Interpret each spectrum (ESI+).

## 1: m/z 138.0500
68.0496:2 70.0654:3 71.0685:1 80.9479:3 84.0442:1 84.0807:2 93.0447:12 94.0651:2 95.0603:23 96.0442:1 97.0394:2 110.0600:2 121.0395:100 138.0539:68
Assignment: Unknown. Elutes at 0.3 min.

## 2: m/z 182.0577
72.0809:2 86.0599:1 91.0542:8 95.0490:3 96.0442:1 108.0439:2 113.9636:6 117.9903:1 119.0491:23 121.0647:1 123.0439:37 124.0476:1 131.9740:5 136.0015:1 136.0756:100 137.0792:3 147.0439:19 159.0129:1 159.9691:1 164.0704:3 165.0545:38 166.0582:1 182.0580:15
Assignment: Tentative composition C7H13KNO2+. This ion alone may not settle the call. Elutes at 0.3 min.

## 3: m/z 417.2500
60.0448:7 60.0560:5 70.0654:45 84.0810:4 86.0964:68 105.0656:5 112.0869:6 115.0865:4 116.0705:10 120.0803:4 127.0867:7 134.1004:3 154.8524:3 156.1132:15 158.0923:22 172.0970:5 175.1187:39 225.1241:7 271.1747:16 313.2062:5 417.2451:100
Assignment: Low-mass fragments fit 172.0970 C8H14NO3+, 158.0923 C6H12N3O2+, 156.1132 C7H14N3O+, 127.0867 C6H11N2O+, 120.0803 C8H10N+, 116.0705 C5H10NO2+, 115.0865 C5H11N2O+, 112.0869 C5H10N3+, 105.0656 C3H9N2O2+, 86.0964 C5H12N+, 84.0810 C5H10N+, 70.0654 C4H8N+, 60.0448 C2H6NO+. Elutes at 0.8 min.

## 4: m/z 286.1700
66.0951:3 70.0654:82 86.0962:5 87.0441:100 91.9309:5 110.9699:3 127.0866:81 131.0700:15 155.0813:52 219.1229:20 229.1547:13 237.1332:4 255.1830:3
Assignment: Low-mass fragments fit 127.0866 C6H11N2O+, 70.0654 C4H8N+. Elutes at 1.1 min.

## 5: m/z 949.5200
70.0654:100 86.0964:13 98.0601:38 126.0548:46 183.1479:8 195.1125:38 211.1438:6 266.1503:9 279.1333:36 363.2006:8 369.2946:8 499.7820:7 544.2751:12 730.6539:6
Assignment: Low-mass fragments fit 126.0548 C6H8NO2+, 98.0601 C5H8NO+, 86.0964 C5H12N+, 70.0654 C4H8N+. Elutes at 3.0 min.

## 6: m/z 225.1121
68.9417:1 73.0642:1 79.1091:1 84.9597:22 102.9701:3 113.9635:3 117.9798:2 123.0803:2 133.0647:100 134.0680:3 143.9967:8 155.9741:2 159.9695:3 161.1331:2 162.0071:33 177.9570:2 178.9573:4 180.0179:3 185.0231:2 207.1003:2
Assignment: Ion C12H17O4+, likely [M+H]+ of C12H16O4; structure open. Likely class: Benzene and substituted derivatives. (p = 0.77). Elutes at 3.7 min.
Structure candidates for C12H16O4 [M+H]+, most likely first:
2,3-dihydroxypropyl 4-ethylbenzoate, CCc1ccc(C(=O)OCC(O)CO)cc1: 0.19
1,3-dihydroxypropan-2-yl 4-ethylbenzoate, CCc1ccc(C(=O)OC(CO)CO)cc1: 0.05
other: 0.76
Assigned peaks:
133.0647 C9H9O+

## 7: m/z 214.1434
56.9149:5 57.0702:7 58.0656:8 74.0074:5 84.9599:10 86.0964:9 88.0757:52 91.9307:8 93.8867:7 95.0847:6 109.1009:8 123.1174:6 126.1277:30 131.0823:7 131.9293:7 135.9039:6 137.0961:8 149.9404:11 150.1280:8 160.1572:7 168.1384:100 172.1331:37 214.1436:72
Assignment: Ion C11H20NO3+, likely [M+H]+ of C11H19NO3; structure open. Likely class: Carboxylic acids and derivatives. This scan alone may not settle the call. (p = 0.86). Elutes at 3.9 min.
Assigned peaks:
57.0702 C4H9+
58.0656 C3H8N+
86.0964 C5H12N+
88.0757 C4H10NO+
95.0847 C7H11+
109.1009 C8H13+
123.1174 C9H15+
126.1277 C8H16N+
137.0961 C9H13O+
150.1280 C10H16N+
168.1384 C10H18NO+
172.1331 C9H18NO2+
214.1436 C11H20NO3+ (precursor)

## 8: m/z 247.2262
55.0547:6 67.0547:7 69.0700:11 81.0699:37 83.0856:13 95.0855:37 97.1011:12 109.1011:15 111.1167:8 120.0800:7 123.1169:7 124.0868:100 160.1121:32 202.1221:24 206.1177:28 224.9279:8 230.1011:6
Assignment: The ion is C14H31O3+. This scan alone may not settle the call. Elutes at 4.0 min.

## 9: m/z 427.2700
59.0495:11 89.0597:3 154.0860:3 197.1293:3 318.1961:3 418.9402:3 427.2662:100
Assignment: Low-mass fragments fit 154.0860 C8H12NO2+, 89.0597 C4H9O2+, 59.0495 C3H7O+. Elutes at 4.2 min.

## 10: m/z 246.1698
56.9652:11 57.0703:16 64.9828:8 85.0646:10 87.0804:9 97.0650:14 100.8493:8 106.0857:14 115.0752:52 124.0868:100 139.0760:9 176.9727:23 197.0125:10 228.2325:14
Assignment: Tentative composition C12H24NO4+. Elutes at 4.5 min.

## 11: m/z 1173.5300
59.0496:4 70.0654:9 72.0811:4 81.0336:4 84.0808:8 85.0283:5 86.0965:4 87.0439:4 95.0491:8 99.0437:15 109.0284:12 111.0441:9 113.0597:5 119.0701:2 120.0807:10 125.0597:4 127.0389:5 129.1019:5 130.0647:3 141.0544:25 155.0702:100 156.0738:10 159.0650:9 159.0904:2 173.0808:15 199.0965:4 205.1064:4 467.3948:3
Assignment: Low-mass fragments fit 155.0702 C8H11O3+, 141.0544 C7H9O3+, 120.0807 C8H10N+, 111.0441 C6H7O2+, 109.0284 C6H5O2+, 99.0437 C5H7O2+, 95.0491 C6H7O+, 84.0808 C5H10N+, 70.0654 C4H8N+. Elutes at 5.1 min.

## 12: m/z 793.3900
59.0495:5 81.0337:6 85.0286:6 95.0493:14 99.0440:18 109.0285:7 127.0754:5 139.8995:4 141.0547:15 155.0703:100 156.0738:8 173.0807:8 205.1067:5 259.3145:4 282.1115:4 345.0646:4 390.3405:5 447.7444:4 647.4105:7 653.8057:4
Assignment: Low-mass fragments fit 155.0703 C8H11O3+, 141.0547 C7H9O3+, 127.0754 C7H11O2+, 109.0285 C6H5O2+, 99.0440 C5H7O2+, 95.0493 C6H7O+, 85.0286 C4H5O2+, 81.0337 C5H5O+. Elutes at 5.4 min.

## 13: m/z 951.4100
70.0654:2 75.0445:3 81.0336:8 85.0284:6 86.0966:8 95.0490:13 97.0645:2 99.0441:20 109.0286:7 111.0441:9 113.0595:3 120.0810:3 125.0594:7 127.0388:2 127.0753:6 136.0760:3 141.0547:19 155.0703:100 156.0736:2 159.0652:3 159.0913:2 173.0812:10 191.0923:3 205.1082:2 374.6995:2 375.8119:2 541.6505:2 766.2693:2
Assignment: Low-mass fragments fit 155.0703 C8H11O3+, 141.0547 C7H9O3+, 127.0753 C7H11O2+, 125.0594 C7H9O2+, 111.0441 C6H7O2+, 109.0286 C6H5O2+, 99.0441 C5H7O2+, 95.0490 C6H7O+, 86.0966 C5H12N+, 85.0284 C4H5O2+, 81.0336 C5H5O+. Elutes at 5.5 min.

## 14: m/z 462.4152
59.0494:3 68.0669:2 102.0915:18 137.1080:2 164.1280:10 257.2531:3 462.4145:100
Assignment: Tentative formulas, best first: C26H56NO5+ (67% of fragment height). If C26H56NO5+: assigned ions: 164.1280 C7H18NO3+, 59.0494 C3H7O+. Elutes at 6.5 min.

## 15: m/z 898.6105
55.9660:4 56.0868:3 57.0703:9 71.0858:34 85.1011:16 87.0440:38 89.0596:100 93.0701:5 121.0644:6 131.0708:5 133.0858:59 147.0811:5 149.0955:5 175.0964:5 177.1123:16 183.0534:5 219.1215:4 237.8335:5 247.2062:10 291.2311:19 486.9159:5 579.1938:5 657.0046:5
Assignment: Tentatively CCCCCCCCCc1ccc(OCCOCCOCCOCCOCCOCCOCCOCCOCCOCCOCCOCCOCCOCCOCCO)cc1 or a related isomer (C45H84O16, [M+NH4]+). Likely class: Phenol ethers. (p = 0.52). Elutes at 6.7 min.
Structure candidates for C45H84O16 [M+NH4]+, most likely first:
CCCCCCCCCc1ccc(OCCOCCOCCOCCOCCOCCOCCOCCOCCOCCOCCOCCOCCOCCOCCO)cc1: 0.38
CCCCCCCCCc1ccccc1OCCOCCOCCOCCOCCOCCOCCOCCOCCOCCOCCOCCOCCOCCOCCO: 0.06
CCC(C)CCC(CC)c1ccc(OCCOCCOCCOCCOCCOCCOCCOCCOCCOCCOCCOCCOCCOCCOCCO)cc1: 0.04
CCCCCCC(C)(C)c1ccc(OCCOCCOCCOCCOCCOCCOCCOCCOCCOCCOCCOCCOCCOCCOCCO)cc1: 0.04
CCCCCC(C)(CC)c1ccc(OCCOCCOCCOCCOCCOCCOCCOCCOCCOCCOCCOCCOCCOCCOCCO)cc1: 0.03
other: 0.45
Assigned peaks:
57.0703 C4H9+
71.0858 C5H11+
85.1011 C6H13+
87.0440 C4H7O2+
89.0596 C4H9O2+
93.0701 C7H9+
121.0644 C8H9O+
131.0708 C6H11O3+
133.0858 C6H13O3+
147.0811 C10H11O+
149.0955 C10H13O+
175.0964 C8H15O4+
177.1123 C8H17O4+
247.2062 C17H27O+
291.2311 C19H31O2+

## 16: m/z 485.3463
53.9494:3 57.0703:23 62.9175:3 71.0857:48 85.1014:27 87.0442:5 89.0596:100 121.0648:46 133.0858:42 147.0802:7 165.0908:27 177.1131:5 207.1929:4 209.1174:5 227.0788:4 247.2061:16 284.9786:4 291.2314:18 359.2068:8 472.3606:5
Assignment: Tentatively CCCCCCCCCc1ccc(OCCOCCOCCOCCOCCOCCO)cc1 or a related isomer (C27H48O7, [M+H]+). Likely class: Phenol ethers. (p = 0.53). Elutes at 6.7 min.
Structure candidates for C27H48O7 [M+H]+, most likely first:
CCCCCCCCCc1ccc(OCCOCCOCCOCCOCCOCCO)cc1: 0.32
CCCCCCC(C)(C)c1ccc(OCCOCCOCCOCCOCCOCCO)cc1: 0.12
CCC(C)CCC(CC)c1ccc(OCCOCCOCCOCCOCCOCCO)cc1: 0.04
other: 0.52
Assigned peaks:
57.0703 C4H9+
71.0857 C5H11+
85.1014 C6H13+
87.0442 C4H7O2+
121.0648 C8H9O+
147.0802 C10H11O+
165.0908 C10H13O2+
209.1174 C12H17O3+
247.2061 C17H27O+
291.2314 C19H31O2+
359.2068 C18H31O7+

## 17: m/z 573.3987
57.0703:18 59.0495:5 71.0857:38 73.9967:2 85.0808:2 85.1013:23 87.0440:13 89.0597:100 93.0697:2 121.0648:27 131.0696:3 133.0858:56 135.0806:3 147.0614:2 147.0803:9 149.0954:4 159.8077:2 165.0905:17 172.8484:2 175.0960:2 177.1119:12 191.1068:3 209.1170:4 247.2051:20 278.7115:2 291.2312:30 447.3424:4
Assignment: Tentatively CCCCCCCCCc1ccc(OCCOCCOCCOCCOCCOCCOCCOCCO)cc1 or a related isomer (C31H56O9, [M+H]+). Likely class: Phenol ethers. (p = 0.53). Elutes at 6.8 min.
Structure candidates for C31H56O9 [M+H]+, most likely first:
CCCCCCCCCc1ccc(OCCOCCOCCOCCOCCOCCOCCOCCO)cc1: 0.36
CCCCCCC(C)(C)c1ccc(OCCOCCOCCOCCOCCOCCOCCOCCO)cc1: 0.04
CCCCC(CCCC)c1ccc(OCCOCCOCCOCCOCCOCCOCCOCCO)cc1: 0.03
other: 0.57
Assigned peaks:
57.0703 C4H9+
59.0495 C3H7O+
71.0857 C5H11+
85.1013 C6H13+
87.0440 C4H7O2+
121.0648 C8H9O+
147.0803 C10H11O+
149.0954 C10H13O+
165.0905 C10H13O2+
209.1170 C12H17O3+
247.2051 C17H27O+
291.2312 C19H31O2+

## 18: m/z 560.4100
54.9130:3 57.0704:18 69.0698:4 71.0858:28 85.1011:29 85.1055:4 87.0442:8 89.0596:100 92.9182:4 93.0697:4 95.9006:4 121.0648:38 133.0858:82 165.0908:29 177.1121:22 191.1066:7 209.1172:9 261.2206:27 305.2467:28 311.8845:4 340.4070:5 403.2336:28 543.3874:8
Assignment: Low-mass fragments fit 133.0858 C6H13O3+, 121.0648 C8H9O+, 89.0596 C4H9O2+, 87.0442 C4H7O2+, 85.1011 C6H13+, 71.0858 C5H11+, 57.0704 C4H9+. Elutes at 6.9 min.

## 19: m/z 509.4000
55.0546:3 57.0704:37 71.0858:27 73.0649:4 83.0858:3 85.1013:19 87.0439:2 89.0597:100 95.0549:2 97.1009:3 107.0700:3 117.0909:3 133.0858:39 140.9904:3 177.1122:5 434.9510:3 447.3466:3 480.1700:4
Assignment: Low-mass fragments fit 133.0858 C6H13O3+, 89.0597 C4H9O2+, 85.1013 C6H13+, 71.0858 C5H11+, 57.0704 C4H9+. Elutes at 7.3 min.

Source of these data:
Sample origin: Homo sapiens
Mass spectrometer: Q Exactive
Preparation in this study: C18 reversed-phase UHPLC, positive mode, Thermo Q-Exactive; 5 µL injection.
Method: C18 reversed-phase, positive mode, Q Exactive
Time: 16:00
Project: SEED - - part 1 Jan 2018
MassIVE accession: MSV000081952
